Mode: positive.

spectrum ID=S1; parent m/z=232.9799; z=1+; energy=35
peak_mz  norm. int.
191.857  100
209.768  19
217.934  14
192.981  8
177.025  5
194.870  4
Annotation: Likely inorganic or metal-containing ion. RT = 12.4 min

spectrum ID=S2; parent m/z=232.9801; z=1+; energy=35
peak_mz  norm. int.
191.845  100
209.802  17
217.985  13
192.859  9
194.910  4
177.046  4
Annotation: Likely inorganic or metal-containing ion. This scan alone may not settle the call. RT = 12.5 min

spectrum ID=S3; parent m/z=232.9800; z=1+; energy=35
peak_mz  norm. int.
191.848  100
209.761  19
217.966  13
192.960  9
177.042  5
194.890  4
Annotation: Likely inorganic or metal-containing ion. This scan alone may not settle the call. RT = 12.5 min

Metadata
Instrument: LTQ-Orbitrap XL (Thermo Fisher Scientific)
Sample metadata: a blank or control run
Dataset: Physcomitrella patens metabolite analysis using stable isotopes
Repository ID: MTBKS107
